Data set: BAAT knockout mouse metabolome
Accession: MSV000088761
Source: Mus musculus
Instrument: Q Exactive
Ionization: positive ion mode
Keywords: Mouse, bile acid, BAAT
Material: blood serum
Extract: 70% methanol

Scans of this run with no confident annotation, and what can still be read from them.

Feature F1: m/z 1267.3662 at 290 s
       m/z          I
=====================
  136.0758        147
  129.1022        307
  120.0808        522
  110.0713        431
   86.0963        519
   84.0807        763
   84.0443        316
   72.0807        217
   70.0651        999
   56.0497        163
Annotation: Low-mass fragments fit 110.0713 C5H8N3+, 86.0963 C5H12N+, 84.0807 C5H10N+, 84.0443 C4H6NO+, 72.0807 C4H10N+, 70.0651 C4H8N+, 56.0497 C3H6N+. Possible markers: 110.0713 (histidine immonium), 86.0963 (leucine or isoleucine immonium), 84.0807 (lysine or pipecolate immonium).

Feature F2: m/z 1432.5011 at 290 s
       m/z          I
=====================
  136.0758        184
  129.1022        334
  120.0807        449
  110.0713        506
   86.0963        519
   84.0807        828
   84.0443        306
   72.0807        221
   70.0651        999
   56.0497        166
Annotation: Low-mass fragments fit 110.0713 C5H8N3+, 86.0963 C5H12N+, 84.0807 C5H10N+, 84.0443 C4H6NO+, 72.0807 C4H10N+, 70.0651 C4H8N+, 56.0497 C3H6N+. Possible markers: 110.0713 (histidine immonium), 86.0963 (leucine or isoleucine immonium), 84.0807 (lysine or pipecolate immonium).

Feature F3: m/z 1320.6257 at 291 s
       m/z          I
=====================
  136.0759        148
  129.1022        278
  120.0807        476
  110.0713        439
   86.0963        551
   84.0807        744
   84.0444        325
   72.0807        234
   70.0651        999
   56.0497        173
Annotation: Low-mass fragments fit 110.0713 C5H8N3+, 86.0963 C5H12N+, 84.0807 C5H10N+, 84.0444 C4H6NO+, 72.0807 C4H10N+, 70.0651 C4H8N+, 56.0497 C3H6N+. Possible markers: 110.0713 (histidine immonium), 86.0963 (leucine or isoleucine immonium), 84.0807 (lysine or pipecolate immonium).
